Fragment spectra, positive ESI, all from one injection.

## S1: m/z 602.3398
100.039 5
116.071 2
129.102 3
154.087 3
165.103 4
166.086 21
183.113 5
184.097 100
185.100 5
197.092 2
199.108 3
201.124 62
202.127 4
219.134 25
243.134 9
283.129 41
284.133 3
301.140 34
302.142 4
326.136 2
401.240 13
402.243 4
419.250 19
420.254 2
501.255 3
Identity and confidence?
Tentatively O=C1CCC(=O)N(O)CCCCCNC(=O)CCC(=O)N(O)CCCCCOC(=O)CCC(=O)N(O)CCCCCN1 or a related isomer (C27H47N5O10, [M+H]+). Estimated probability 0.52. tR 2.8 min.
Peak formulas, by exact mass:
- 100.039 C4H6NO2+
- 166.086 C9H12NO2+
- 183.113 C9H15N2O2+
- 184.097 C9H14NO3+
- 201.124 C9H17N2O3+
- 219.134 C9H19N2O4+
- 243.134 C11H19N2O4+
- 283.129 C13H19N2O5+
- 301.140 C13H21N2O6+
- 401.240 C18H33N4O6+
- 419.250 C18H35N4O7+
Chance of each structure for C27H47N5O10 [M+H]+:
- O=C1CCC(=O)N(O)CCCCCNC(=O)CCC(=O)N(O)CCCCCOC(=O)CCC(=O)N(O)CCCCCN1 0.28
- not listed 0.72

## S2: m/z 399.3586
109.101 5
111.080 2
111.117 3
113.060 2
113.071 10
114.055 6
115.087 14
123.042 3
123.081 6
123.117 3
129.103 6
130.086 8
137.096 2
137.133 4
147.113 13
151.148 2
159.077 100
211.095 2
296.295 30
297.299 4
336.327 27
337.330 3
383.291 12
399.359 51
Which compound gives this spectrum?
C23H47N2O3+; most likely C23H46N2O3 as [M+H]+. No structure assigned. Class: Carboxylic acids and derivatives. This scan alone may not settle the call. Estimated probability 0.89. tR 7.3 min.
Peak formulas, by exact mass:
- 109.101 C8H13+
- 113.071 C5H9N2O+
- 114.055 C5H8NO2+
- 115.087 C5H11N2O+
- 123.081 C8H11O+
- 129.103 C6H13N2O+
- 130.086 C6H12NO2+
- 147.113 C6H15N2O2+
- 159.077 C6H11N2O3+
- 296.295 C19H38NO+
- 336.327 C22H42NO+ (CH5NO2 lost)
- 399.359 C23H47N2O3+ (precursor)
Chance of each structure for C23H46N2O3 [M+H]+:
- Lys-C17:0, CCCCCCCCCCCCCCCCC(=O)NC(CCCCN)C(=O)O (in silico) 0.10
- not listed 0.90

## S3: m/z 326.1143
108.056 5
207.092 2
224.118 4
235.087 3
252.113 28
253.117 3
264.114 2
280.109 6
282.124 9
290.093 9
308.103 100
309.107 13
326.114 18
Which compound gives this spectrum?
C17H16N3O4+; most likely C17H15N3O4 as [M+H]+. No structure assigned. Estimated probability 0.75. tR 3.7 min.
Peak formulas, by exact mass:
- 108.056 C5H6N3+
- 224.118 C14H14N3+
- 252.113 C15H14N3O+ (C2H2O3 lost)
- 280.109 C16H14N3O2+ (CH2O2 lost)
- 282.124 C16H16N3O2+ (CO2 lost)
- 290.093 C17H12N3O2+ (2 H2O lost)
- 308.103 C17H14N3O3+ (H2O lost)
- 326.114 C17H16N3O4+ (precursor)

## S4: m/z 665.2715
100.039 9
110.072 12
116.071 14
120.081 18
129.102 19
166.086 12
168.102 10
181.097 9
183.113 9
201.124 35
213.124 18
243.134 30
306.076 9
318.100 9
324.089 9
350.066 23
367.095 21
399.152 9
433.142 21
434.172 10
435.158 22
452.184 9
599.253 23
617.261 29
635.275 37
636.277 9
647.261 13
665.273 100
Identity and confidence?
Precursor loses H2O to 647.261. Fragments with one fitting formula: 168.102 C9H14NO2+, 166.086 C9H12NO2+, 129.102 C6H13N2O+, 120.081 C8H10N+, 116.071 C5H10NO2+, 110.072 C5H8N3+, 100.039 C4H6NO2+. tR 2.8 min.

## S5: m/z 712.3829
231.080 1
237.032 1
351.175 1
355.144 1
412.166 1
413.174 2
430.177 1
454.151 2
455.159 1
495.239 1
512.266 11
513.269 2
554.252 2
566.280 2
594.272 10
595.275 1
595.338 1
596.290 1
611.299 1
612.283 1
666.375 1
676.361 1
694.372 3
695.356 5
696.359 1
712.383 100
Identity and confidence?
Precursor loses NH3 to 695.356, H2O to 694.372. tR 4.3 min.

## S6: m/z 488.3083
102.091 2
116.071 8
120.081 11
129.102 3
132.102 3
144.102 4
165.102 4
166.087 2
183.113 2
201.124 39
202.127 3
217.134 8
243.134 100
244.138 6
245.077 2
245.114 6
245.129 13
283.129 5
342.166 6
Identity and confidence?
Ion formula probably C22H42N5O7+. Estimated probability 0.60. tR 2.9 min.
Peak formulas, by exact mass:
- 116.071 C5H10NO2+
- 120.081 C8H10N+
- 144.102 C7H14NO2+
- 201.124 C9H17N2O3+
- 217.134 C13H17N2O+
- 243.134 C11H19N2O4+
- 245.114 C10H17N2O5+
- 245.129 C14H17N2O2+
- 283.129 C13H19N2O5+
- 342.166 C15H24N3O6+

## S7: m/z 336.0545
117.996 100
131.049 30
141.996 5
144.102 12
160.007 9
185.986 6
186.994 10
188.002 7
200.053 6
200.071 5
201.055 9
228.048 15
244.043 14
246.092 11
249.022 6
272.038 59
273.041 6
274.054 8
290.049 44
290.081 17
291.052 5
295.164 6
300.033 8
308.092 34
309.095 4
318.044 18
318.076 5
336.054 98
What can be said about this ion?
Ranked ion formulas (unconfirmed): C15H14NO6S+ (78% of fragment height). Precursor loses H2O to 318.044, CH2O2 to 290.049, CH2O2 + H2O to 272.038. tR 3.5 min.

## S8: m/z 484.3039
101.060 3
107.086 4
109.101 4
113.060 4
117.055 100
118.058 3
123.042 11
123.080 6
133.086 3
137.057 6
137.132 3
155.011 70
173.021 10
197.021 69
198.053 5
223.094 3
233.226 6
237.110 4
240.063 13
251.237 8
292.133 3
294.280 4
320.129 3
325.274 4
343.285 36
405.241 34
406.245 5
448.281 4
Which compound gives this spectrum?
A weak lead: LPE 17:0;O, C22H46NO8P, [M+H]+. Estimated probability 0.76. tR 6.9 min.
Peak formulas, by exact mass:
- 117.055 C5H9O3+
- 123.080 C8H11O+
- 155.011 C3H8O5P+
- 173.021 C3H10O6P+
- 197.021 C5H10O6P+
- 198.053 C5H13NO5P+
- 233.226 C17H29+
- 240.063 C7H15NO6P+
- 251.237 C17H31O+
- 294.280 C19H36NO+
- 343.285 C20H39O4+
- 405.241 C20H38O6P+ (C2H9NO2 lost)

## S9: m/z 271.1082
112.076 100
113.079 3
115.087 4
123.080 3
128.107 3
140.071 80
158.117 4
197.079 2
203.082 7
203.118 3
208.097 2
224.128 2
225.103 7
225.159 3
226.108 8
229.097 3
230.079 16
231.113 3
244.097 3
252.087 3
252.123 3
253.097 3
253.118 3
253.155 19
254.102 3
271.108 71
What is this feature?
Ion formula probably C15H15N2O3+. Estimated probability 0.65. tR 2.7 min.
Peak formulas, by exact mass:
- 112.076 C6H10NO+
- 140.071 C7H10NO2+
- 203.082 C11H11N2O2+ (C4H4O lost)
- 225.103 C14H13N2O+ (CH2O2 lost)
- 271.108 C15H15N2O3+ (precursor)

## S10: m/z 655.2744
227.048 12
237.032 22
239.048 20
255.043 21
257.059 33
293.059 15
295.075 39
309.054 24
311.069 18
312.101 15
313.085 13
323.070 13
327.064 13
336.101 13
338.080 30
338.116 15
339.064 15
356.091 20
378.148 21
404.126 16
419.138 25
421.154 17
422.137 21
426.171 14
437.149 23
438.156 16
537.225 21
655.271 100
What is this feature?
Ion formula probably C31H44KN4O9+. Another ion of the same compound would help confirm this. Estimated probability 0.80. tR 2.9 min.
Peak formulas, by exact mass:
- 309.054 C17H10KN4+
- 311.069 C17H12KN4+
- 323.070 C18H12KN4+
- 338.116 C18H21KNO3+
- 378.148 C21H25KNO3+
- 404.126 C22H23KNO4+
- 419.138 C22H24KN2O4+
- 421.154 C22H26KN2O4+
- 422.137 C22H25KNO5+
- 426.171 C25H27KN2O2+•
- 438.156 C24H24NO7+
- 655.271 C31H44KN4O9+ (precursor)

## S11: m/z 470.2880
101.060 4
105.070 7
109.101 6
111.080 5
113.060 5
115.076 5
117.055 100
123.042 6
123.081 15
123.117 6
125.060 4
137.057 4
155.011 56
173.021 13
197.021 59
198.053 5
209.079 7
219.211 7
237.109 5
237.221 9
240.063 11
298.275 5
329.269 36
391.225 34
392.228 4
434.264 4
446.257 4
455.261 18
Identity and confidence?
A weak lead: LPE 16:0;O, C21H44NO8P, [M+H]+. Estimated probability 0.58. tR 6.6 min.
Peak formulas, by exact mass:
- 101.060 C5H9O2+
- 105.070 C8H9+
- 109.101 C8H13+
- 111.080 C7H11O+
- 113.060 C6H9O2+
- 115.076 C6H11O2+
- 117.055 C5H9O3+
- 123.081 C8H11O+
- 123.117 C9H15+
- 155.011 C3H8O5P+
- 173.021 C3H10O6P+
- 197.021 C5H10O6P+
- 198.053 C5H13NO5P+
- 219.211 C16H27+
- 237.221 C16H29O+
- 240.063 C7H15NO6P+
- 298.275 C18H36NO2+
- 329.269 C19H37O4+
- 391.225 C19H36O6P+ (C2H9NO2 lost)

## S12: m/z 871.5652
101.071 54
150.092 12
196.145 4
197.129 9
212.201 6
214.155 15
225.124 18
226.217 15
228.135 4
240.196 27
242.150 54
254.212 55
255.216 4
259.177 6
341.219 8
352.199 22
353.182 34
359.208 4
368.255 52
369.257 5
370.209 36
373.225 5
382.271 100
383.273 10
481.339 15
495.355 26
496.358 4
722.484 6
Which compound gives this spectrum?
Fragments with one fitting formula: 150.092 C9H12NO+, 101.071 C4H9N2O+. tR 6.6 min.

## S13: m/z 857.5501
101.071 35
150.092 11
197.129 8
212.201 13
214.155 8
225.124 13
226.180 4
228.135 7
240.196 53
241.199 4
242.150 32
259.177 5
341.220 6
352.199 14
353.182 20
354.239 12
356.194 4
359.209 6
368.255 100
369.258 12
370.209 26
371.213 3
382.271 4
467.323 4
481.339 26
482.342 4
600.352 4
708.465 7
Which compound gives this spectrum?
Tentatively CCCCCCCC(=O)NC(C(=O)NC(CCC(N)=O)C(=O)NC(C(=O)NC(CCC(N)=O)C(=O)NC(C(=O)NC(C=O)Cc1ccccc1)C(C)C)C(C)CC)C(C)CC or a related isomer (C44H72N8O9, [M+H]+). Estimated probability 0.51. tR 6.1 min.
Peak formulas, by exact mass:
- 101.071 C4H9N2O+
- 150.092 C9H12NO+
- 197.129 C10H17N2O2+
- 212.201 C13H26NO+
- 214.155 C10H20N3O2+
- 225.124 C11H17N2O3+
- 226.180 C13H24NO2+
- 228.135 C10H18N3O3+
- 240.196 C14H26NO2+
- 242.150 C11H20N3O3+
- 259.177 C11H23N4O3+
- 341.220 C17H25N8+
- 352.199 C16H26N5O4+
- 353.182 C16H25N4O5+
- 354.239 C18H32N3O4+
- 359.209 C19H27N4O3+
- 368.255 C19H34N3O4+
- 370.209 C16H28N5O5+
- 382.271 C20H36N3O4+
- 600.352 C30H46N7O6+
- 708.465 C35H62N7O8+

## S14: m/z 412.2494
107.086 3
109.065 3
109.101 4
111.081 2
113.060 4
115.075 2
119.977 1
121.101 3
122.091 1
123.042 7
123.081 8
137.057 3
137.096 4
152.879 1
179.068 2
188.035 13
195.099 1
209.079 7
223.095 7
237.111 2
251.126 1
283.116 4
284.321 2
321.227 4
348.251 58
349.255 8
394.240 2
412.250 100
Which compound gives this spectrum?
Ion formula probably C20H39NNaO4S+. Class: Carboxylic acids and derivatives. Estimated probability 0.63. tR 7.3 min.
Peak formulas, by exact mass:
- 107.086 C8H11+
- 109.065 C7H9O+
- 109.101 C8H13+
- 111.081 C7H11O+
- 113.060 C6H9O2+
- 121.101 C9H13+
- 123.042 C5H8NaO2+
- 123.081 C8H11O+
- 137.057 C6H10NaO2+
- 137.096 C9H13O+
- 179.068 C8H12NaO3+
- 209.079 C9H14NaO4+
- 223.095 C10H16NaO4+
- 348.251 C19H35NNaO3+ (CH4OS lost)
- 412.250 C20H39NNaO4S+ (precursor)

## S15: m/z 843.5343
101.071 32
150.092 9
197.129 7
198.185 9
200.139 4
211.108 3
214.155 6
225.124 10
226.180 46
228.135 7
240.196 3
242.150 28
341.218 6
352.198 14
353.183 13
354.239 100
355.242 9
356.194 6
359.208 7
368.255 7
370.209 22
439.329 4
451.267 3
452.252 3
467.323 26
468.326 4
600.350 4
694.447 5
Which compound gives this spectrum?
Fragments with one fitting formula: 150.092 C9H12NO+, 101.071 C4H9N2O+. tR 6.0 min.

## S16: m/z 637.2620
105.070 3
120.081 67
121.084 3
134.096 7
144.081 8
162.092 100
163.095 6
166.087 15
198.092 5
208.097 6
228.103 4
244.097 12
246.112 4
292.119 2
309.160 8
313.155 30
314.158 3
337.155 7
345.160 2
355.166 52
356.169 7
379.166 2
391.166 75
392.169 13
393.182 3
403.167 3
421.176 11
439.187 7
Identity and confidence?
Precursor loses C12H20O10 to 313.155. Fragments with one fitting formula: 166.087 C9H12NO2+, 144.081 C10H10N+, 134.096 C9H12N+, 120.081 C8H10N+. tR 3.6 min.

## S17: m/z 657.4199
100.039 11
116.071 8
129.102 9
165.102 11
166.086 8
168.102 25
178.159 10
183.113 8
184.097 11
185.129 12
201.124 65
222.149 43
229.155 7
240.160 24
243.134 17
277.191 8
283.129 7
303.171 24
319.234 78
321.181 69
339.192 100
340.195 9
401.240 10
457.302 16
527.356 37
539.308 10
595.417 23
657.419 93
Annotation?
Ranked ion formulas (unconfirmed): C31H57N6O9+ (100% of fragment height). Fragments with one fitting formula: 168.102 C9H14NO2+, 165.102 C9H13N2O+, 129.102 C6H13N2O+, 116.071 C5H10NO2+, 100.039 C4H6NO2+. tR 3.1 min.

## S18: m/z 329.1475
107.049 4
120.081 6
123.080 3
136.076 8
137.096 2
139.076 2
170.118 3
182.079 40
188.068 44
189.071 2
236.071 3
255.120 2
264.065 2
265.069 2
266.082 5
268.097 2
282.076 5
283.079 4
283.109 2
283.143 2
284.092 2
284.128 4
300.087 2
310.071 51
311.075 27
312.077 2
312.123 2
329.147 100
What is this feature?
C16H22N2NaO4+; most likely C16H22N2O4 as [M+Na]+. No structure assigned. Class: Carboxylic acids and derivatives. This scan alone may not settle the call. Estimated probability 0.92. tR 3.8 min.
Peak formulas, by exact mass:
- 107.049 C7H7O+
- 120.081 C8H10N+
- 123.080 C8H11O+
- 136.076 C8H10NO+
- 170.118 C9H16NO2+
- 182.079 C7H13NNaO3+
- 188.068 C9H11NNaO2+
- 329.147 C16H22N2NaO4+ (precursor)

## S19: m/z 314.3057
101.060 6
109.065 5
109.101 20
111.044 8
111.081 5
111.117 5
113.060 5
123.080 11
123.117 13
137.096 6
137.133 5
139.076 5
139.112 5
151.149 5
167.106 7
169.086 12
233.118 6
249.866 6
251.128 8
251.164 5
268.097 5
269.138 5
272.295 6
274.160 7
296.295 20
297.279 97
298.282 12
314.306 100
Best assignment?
[M+H]+ of C19H39NO2; probably Heptadecanoyl Ethanolamide, CCCCCCCCCCCCCCCCC(=O)NCCO or a near isomer. Estimated probability 0.73. tR 8.1 min.
Peak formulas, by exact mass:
- 101.060 C5H9O2+
- 109.065 C7H9O+
- 109.101 C8H13+
- 111.081 C7H11O+
- 111.117 C8H15+
- 113.060 C6H9O2+
- 123.080 C8H11O+
- 123.117 C9H15+
- 137.096 C9H13O+
- 137.133 C10H17+
- 139.112 C9H15O+
- 151.149 C11H19+
- 272.295 C17H38NO+ (C2H2O lost)
- 296.295 C19H38NO+ (H2O lost)
- 297.279 C19H37O2+ (NH3 lost)
- 314.306 C19H40NO2+ (precursor)

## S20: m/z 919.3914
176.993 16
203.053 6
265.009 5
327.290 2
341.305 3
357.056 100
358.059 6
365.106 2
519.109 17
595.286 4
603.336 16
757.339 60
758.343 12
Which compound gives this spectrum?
Ion formula probably C37H69NaO22P+. Class: Glycerophospholipids. Estimated probability 0.69. tR 6.9 min.
Peak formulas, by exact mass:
- 176.993 C3H7NaO5P+
- 203.053 C6H12NaO6+
- 265.009 C6H11NaO8P+
- 357.056 C9H19NaO11P+
- 519.109 C15H29NaO16P+
- 595.286 C25H49NaO12P+
- 603.336 C28H52NaO12+
- 757.339 C31H59NaO17P+
Chance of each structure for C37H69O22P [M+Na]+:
- LPIM2(16:0/0:0), CCCCCCCCCCCCCCCC(=O)OCC(O)COP(=O)(O)OC1C(OC2OC(CO)C(O)C(O)C2O)C(O)C(O)C(O)C1OC1OC(CO)C(O)C(O)C1O 0.25
- not listed 0.75

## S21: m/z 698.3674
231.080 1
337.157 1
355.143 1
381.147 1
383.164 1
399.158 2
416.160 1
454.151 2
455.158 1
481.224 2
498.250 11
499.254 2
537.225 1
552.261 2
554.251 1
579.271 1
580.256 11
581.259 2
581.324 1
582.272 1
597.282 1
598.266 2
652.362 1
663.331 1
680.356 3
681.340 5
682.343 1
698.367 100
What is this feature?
Ranked ion formulas (unconfirmed): C32H57N3NaO10S+ (92% of fragment height). Precursor loses NH3 to 681.340, H2O to 680.356. tR 3.9 min.

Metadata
Organism or sample type: Streptomyces sp. BK022
Mass spectrometer: Q Exactive
Preparation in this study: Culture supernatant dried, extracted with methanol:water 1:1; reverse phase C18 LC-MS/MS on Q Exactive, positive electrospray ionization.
Extract: methanol-water (1:1)
Material: culture supernatant
Strain: Streptomyces sp. BK022
Method: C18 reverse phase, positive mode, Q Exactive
Medium: R2A
Data set: Populus trees 153 microbial isolates
MassIVE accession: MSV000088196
